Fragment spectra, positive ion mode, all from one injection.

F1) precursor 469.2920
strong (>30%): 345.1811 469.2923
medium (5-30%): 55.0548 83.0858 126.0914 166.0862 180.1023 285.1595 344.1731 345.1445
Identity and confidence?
Best ion formula, uncertain: C27H42NaO5+. Another ion of the same compound would help confirm this. Some main peaks are unassigned, so the spectrum may be mixed. RT 231 s.

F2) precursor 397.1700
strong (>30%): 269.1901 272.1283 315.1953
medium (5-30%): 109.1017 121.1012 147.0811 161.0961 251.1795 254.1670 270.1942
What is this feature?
By mass alone: 121.1012 C9H13+, 109.1017 C8H13+. RT 232 s.

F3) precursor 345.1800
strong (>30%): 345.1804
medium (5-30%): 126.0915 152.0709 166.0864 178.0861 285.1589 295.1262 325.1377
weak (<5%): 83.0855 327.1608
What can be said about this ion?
Best ion formula, uncertain: C19H25N2O4+. The call may need more than this one scan. (p = 0.67). RT 232 s.
Fragment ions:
83.0855 C6H11+
126.0915 C7H12NO+
152.0709 C8H10NO2+ (C11H15NO2 lost)
166.0864 C9H12NO2+ (C10H13NO2 lost)
178.0861 C10H12NO2+ (C9H13NO2 lost)
285.1589 C17H21N2O2+ (C2H4O2 lost)
345.1804 C19H25N2O4+ (precursor)

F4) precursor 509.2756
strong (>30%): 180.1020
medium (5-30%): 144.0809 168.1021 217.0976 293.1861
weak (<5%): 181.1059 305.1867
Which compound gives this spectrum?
By mass alone: 144.0809 C10H10N+. Candidate ion formulas, none certain: C28H37N4O5+ (100% of fragment height). RT 233 s.

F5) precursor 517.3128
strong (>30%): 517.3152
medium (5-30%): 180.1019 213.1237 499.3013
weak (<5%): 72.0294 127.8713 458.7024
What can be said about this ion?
Best ion formula, uncertain: C28H46NaO7+. A better scan would help confirm this. RT 234 s.

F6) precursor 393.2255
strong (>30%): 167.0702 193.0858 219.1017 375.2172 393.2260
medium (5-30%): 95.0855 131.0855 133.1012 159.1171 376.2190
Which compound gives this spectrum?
Best ion formula, uncertain: C20H34NaO6+. A better scan would help confirm this. (p = 0.74). RT 235 s.
Fragment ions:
95.0855 C7H11+
131.0855 C10H11+
133.1012 C10H13+
159.1171 C12H15+
167.0702 C9H11O3+
193.0858 C11H13O3+
393.2260 C20H34NaO6+ (precursor)

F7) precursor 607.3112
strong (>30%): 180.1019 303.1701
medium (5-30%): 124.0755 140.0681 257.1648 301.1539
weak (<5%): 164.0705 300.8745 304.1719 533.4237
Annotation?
Likely formula C33H42N4O7 ([M+H]+, ion C33H43N4O7+). (p = 0.71). RT 235 s.
Fragment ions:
124.0755 C7H10NO+
164.0705 C9H10NO2+
180.1019 C10H14NO2+
257.1648 C16H21N2O+
301.1539 C17H21N2O3+
303.1701 C17H23N2O3+

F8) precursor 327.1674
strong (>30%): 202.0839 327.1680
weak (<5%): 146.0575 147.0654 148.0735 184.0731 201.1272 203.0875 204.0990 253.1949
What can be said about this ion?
Best ion formula, uncertain: C17H24N2NaO3+. (p = 0.69). RT 236 s.
Fragment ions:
202.0839 C10H13NNaO2+ (C7H11NO lost)
327.1680 C17H24N2NaO3+ (precursor)

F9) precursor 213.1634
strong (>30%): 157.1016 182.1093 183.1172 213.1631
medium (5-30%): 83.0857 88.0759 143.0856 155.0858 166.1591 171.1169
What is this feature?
Composition C16H21+; not identified further. (p = 0.99). RT 237 s.
Fragment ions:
83.0857 C6H11+ (C10H10 lost)
143.0856 C11H11+ (C5H10 lost)
155.0858 C12H11+ (C4H10 lost)
157.1016 C12H13+ (C4H8 lost)
171.1169 C13H15+ (C3H6 lost)
183.1172 C14H15+ (C2H6 lost)
213.1631 C16H21+ (precursor)

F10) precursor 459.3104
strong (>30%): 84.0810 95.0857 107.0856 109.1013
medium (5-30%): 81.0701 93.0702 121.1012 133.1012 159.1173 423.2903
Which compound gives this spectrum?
Precursor loses 2 H2O to 423.2903. By mass alone: 159.1173 C12H15+, 133.1012 C10H13+, 121.1012 C9H13+, 109.1013 C8H13+, 107.0856 C8H11+, 95.0857 C7H11+, 93.0702 C7H9+, 84.0810 C5H10N+, 81.0701 C6H9+. Possible markers: 84.0810 (lysine or pipecolate immonium). RT 238 s.

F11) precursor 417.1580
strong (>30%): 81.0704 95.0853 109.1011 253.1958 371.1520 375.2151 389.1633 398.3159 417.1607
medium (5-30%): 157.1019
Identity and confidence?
Precursor loses CO to 389.1633, CH2O2 to 371.1520. By mass alone: 157.1019 C12H13+, 109.1011 C8H13+, 95.0853 C7H11+, 81.0704 C6H9+. RT 239 s.

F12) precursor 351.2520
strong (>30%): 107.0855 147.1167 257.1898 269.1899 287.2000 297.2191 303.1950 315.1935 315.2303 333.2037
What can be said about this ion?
Best ion formula, uncertain: C21H35O4+. (p = 0.57). RT 239 s.
Fragment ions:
107.0855 C8H11+
147.1167 C11H15+
257.1898 C18H25O+ (C3H10O3 lost)
269.1899 C19H25O+ (C2H10O3 lost)
287.2000 C19H27O2+ (C2H8O2 lost)
303.1950 C19H27O3+ (C2H8O lost)
Ranked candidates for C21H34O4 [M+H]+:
0.13 3alpha,20alpha,21-Trihydroxy-5beta-pregnane-11-one, CC12CC(=O)C3C(CCC4CC(O)CCC43C)C1CCC2C(O)CO
0.06 Pregnanetriolone, CC(O)C1(O)CCC2C3CCC4CC(O)CCC4(C)C3C(=O)CC21C
0.81 none of these

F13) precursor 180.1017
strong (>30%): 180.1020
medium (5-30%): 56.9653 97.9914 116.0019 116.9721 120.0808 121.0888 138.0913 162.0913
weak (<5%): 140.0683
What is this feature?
Composition C10H14NO2+; not identified further. A better scan would help confirm this. RT 243 s.

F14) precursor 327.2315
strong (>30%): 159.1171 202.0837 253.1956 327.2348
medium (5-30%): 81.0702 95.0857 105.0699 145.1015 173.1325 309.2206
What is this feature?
Precursor loses H2O to 309.2206. By mass alone: 173.1325 C13H17+, 159.1171 C12H15+, 145.1015 C11H13+, 105.0699 C8H9+, 95.0857 C7H11+, 81.0702 C6H9+. RT 244 s.

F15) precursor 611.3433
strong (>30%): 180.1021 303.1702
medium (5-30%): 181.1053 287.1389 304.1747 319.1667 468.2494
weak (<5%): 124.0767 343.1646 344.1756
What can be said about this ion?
Likely formula C33H46N4O7 ([M+H]+, ion C33H47N4O7+). A better scan would help confirm this. (p = 0.82). RT 245 s.
Fragment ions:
124.0767 C7H10NO+
180.1021 C10H14NO2+
287.1389 C16H19N2O3+
303.1702 C17H23N2O3+
319.1667 C17H23N2O4+
343.1646 C19H23N2O4+
344.1756 C22H22N3O+
468.2494 C26H34N3O5+ (C7H13NO2 lost)

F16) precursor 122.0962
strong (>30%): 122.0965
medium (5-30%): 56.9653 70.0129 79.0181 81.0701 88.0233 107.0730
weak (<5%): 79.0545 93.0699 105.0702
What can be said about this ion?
Likely formula C8H11N ([M+H]+, ion C8H12N+). RT 246 s.

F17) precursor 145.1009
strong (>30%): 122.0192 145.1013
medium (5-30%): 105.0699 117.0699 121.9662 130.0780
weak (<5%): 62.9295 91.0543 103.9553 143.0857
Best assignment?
Composition C11H13+; not identified further. A better scan would help confirm this. RT 248 s.

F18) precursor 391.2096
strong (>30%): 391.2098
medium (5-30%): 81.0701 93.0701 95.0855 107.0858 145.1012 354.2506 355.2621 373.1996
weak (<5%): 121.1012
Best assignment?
Likely formula C20H32O6 ([M+Na]+, ion C20H32NaO6+). A better scan would help confirm this. (p = 0.83). RT 248 s.
Fragment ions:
81.0701 C6H9+
93.0701 C7H9+
95.0855 C7H11+
107.0858 C8H11+
121.1012 C9H13+
145.1012 C11H13+
373.1996 C20H30NaO5+ (H2O lost)
391.2098 C20H32NaO6+ (precursor)

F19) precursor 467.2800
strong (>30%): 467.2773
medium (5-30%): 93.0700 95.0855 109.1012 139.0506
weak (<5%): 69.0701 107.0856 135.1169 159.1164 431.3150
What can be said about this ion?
By mass alone: 159.1164 C12H15+, 139.0506 C6H7N2O2+, 135.1169 C10H15+, 109.1012 C8H13+, 107.0856 C8H11+, 95.0855 C7H11+, 93.0700 C7H9+, 69.0701 C5H9+. RT 249 s.

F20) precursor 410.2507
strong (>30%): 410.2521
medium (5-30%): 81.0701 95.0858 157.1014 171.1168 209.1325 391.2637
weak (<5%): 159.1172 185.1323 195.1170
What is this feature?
By mass alone: 171.1168 C13H15+, 159.1172 C12H15+, 157.1014 C12H13+, 95.0858 C7H11+, 81.0701 C6H9+. Candidate ion formulas, none certain: C26H36NOS+ (91% of fragment height). RT 249 s.

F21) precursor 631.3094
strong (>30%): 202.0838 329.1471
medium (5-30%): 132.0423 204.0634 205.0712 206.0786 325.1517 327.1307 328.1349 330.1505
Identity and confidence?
Best ion formula, uncertain: C33H44N4NaO7+. (p = 0.51). RT 250 s.
Fragment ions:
132.0423 C6H7NNaO+
202.0838 C10H13NNaO2+
204.0634 C9H11NNaO3+
206.0786 C9H13NNaO3+
328.1349 C22H18NO2+
Ranked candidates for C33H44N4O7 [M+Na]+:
0.25 CCC1=C(C)C(Cc2[nH]c(Cc3[nH]c(CC4NC(=O)C(C)=C4CCO)c(C)c3CCC(=O)O)c(CCC(=O)O)c2C)NC1=O
0.75 none of these

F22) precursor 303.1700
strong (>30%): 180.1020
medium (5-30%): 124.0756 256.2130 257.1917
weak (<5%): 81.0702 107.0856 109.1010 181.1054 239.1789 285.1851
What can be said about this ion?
Best ion formula, uncertain: C17H23N2O3+. (p = 0.53). RT 250 s.
Fragment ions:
107.0856 C8H11+ (C9H12N2O3 lost)
124.0756 C7H10NO+ (C10H13NO2 lost)
180.1020 C10H14NO2+ (C7H9NO lost)

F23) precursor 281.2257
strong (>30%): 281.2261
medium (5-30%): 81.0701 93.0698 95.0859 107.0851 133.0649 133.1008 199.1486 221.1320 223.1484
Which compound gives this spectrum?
Best ion formula, uncertain: C21H29+. (p = 0.83). RT 251 s.
Fragment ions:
81.0701 C6H9+
93.0698 C7H9+ (C14H20 lost)
95.0859 C7H11+ (C14H18 lost)
107.0851 C8H11+ (C13H18 lost)
133.1008 C10H13+ (C11H16 lost)
199.1486 C15H19+ (C6H10 lost)
223.1484 C17H19+ (C4H10 lost)
281.2261 C21H29+ (precursor)

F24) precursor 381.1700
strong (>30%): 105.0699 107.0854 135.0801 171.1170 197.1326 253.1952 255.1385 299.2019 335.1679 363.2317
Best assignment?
By mass alone: 171.1170 C13H15+, 107.0854 C8H11+, 105.0699 C8H9+. RT 251 s.

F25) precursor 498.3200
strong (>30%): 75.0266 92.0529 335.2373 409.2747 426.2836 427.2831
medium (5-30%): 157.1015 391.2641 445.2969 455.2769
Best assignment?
By mass alone: 157.1015 C12H13+. RT 252 s.

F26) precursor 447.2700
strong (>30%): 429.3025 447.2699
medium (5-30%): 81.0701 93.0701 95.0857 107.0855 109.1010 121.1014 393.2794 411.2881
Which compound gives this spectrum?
Likely formula C24H40O6 ([M+Na]+, ion C24H40NaO6+). Likely class: Steroids and steroid derivatives. (p = 0.90). RT 252 s.
Fragment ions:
81.0701 C6H9+
93.0701 C7H9+
95.0857 C7H11+
107.0855 C8H11+
109.1010 C8H13+
121.1014 C9H13+
447.2699 C24H40NaO6+ (precursor)

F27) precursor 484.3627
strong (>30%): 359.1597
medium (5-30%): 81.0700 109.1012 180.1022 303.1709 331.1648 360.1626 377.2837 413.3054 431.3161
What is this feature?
Best ion formula, uncertain: C27H50NO6+. Some main peaks are unassigned, so the spectrum may be mixed. RT 252 s.

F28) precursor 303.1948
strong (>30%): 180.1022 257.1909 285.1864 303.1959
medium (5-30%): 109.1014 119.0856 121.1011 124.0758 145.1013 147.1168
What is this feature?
Best ion formula, uncertain: C19H27O3+. May be an in-source fragment. (p = 0.88). RT 252 s.
Fragment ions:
109.1014 C8H13+ (C11H14O3 lost)
119.0856 C9H11+ (C10H16O3 lost)
121.1011 C9H13+ (C10H14O3 lost)
145.1013 C11H13+ (C8H14O3 lost)
147.1168 C11H15+ (C8H12O3 lost)
257.1909 C18H25O+ (CH2O2 lost)
285.1864 C19H25O2+ (H2O lost)
303.1959 C19H27O3+ (precursor)

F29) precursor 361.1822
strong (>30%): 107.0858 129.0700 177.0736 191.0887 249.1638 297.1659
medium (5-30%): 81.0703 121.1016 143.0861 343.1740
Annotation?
Precursor loses CH2O2 + H2O to 297.1659. By mass alone: 143.0861 C11H11+, 129.0700 C10H9+, 121.1016 C9H13+, 107.0858 C8H11+, 81.0703 C6H9+. RT 253 s.

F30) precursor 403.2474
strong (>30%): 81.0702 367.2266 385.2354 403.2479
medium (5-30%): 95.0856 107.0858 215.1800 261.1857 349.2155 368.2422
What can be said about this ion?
Composition C24H35O5+; not identified further. (p = 1.00). RT 254 s.
Fragment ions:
81.0702 C6H9+
95.0856 C7H11+
107.0858 C8H11+
215.1800 C16H23+ (C8H12O5 lost)
261.1857 C17H25O2+ (C7H10O3 lost)
349.2155 C24H29O2+ (3 H2O lost)
367.2266 C24H31O3+ (2 H2O lost)
403.2479 C24H35O5+ (precursor)

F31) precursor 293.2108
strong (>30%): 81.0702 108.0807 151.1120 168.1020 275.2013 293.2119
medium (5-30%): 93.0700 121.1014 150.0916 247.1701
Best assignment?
Composition C18H29O3+; not identified further. Likely class: Fatty Acyls. (p = 1.00). RT 254 s.
Fragment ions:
81.0702 C6H9+
93.0700 C7H9+
121.1014 C9H13+ (C9H16O3 lost)
151.1120 C10H15O+ (C8H14O2 lost)
247.1701 C16H23O2+ (C2H6O lost)
275.2013 C18H27O2+ (H2O lost)
293.2119 C18H29O3+ (precursor)

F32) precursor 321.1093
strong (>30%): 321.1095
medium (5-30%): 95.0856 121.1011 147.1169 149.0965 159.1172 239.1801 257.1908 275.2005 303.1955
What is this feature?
Best ion formula, uncertain: C18H18NaO4+. A better scan would help confirm this. (p = 0.69). RT 256 s.
Fragment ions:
95.0856 C7H11+
121.1011 C9H13+
147.1169 C11H15+ (C7H3NaO4 lost)
149.0965 C10H13O+ (C8H5NaO3 lost)
159.1172 C12H15+ (C6H3NaO4 lost)
321.1095 C18H18NaO4+ (precursor)
Ranked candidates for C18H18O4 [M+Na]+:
0.21 metochalcone, COc1ccc(C=CC(=O)c2ccc(OC)cc2OC)cc1
0.03 5,7-dimethoxy-8-methyl-2-phenyl-2,3-dihydrochromen-4-one, COc1cc(OC)c2c(c1C)OC(c1ccccc1)CC2=O
0.76 none of these

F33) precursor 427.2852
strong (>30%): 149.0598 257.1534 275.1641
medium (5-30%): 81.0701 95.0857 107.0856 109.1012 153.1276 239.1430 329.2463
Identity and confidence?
Best ion formula, uncertain: C27H39O4+. (p = 0.87). RT 256 s.
Fragment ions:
81.0701 C6H9+
95.0857 C7H11+
107.0856 C8H11+
109.1012 C8H13+
149.0598 C9H9O2+
153.1276 C10H17O+
239.1430 C17H19O+ (C10H20O3 lost)
257.1534 C17H21O2+ (C10H18O2 lost)
275.1641 C17H23O3+ (C10H16O lost)

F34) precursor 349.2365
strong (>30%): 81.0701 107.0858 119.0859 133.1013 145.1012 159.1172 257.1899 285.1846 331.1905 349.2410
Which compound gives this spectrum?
Likely formula C21H32O4 ([M+H]+, ion C21H33O4+). (p = 0.71). RT 257 s.
Fragment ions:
81.0701 C6H9+
107.0858 C8H11+
119.0859 C9H11+
133.1013 C10H13+
145.1012 C11H13+
159.1172 C12H15+ (C9H18O4 lost)
257.1899 C18H25O+ (C3H8O3 lost)
285.1846 C19H25O2+ (C2H8O2 lost)
349.2410 C21H33O4+ (precursor)
Ranked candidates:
0.21 Alfadolone, CC12CC(=O)C3C(CCC4CC(O)CCC43C)C1CCC2C(=O)CO as [M+H]+
0.11 CC(=O)C1(O)CCC2C3CCC4CC(O)CCC4(C)C3C(=O)CC21C as [M+H]+
0.07 CC12CCCCC1CCC1C2C2CC3(C(O)O2)C(C(=O)CO)CCC13 as [M+H]+
0.07 CC12CCC(O)CC1CCC1C2C(O)CC2(C)C1CCC2(O)C(=O)CO as [M+H-H2O]+
0.05 CC(=O)C1CCC2C3CCC4CC(O)C(O)CC4(C)C3C(=O)CC12C as [M+H]+
0.49 none of these

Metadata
Organism: Rattus norvegicus
MS platform: Q Exactive
Preparation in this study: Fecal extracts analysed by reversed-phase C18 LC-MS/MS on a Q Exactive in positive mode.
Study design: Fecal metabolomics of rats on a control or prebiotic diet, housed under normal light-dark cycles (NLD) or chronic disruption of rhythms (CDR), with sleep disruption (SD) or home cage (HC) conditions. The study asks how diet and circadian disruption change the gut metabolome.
Sample metadata: treatment: control diet; setting: chronic disruption of rhythms; material: feces
Title: ONR Primary - Rat - fecal
Tags: ONR, Stool, metabolomics, sleep, GNPS
Repository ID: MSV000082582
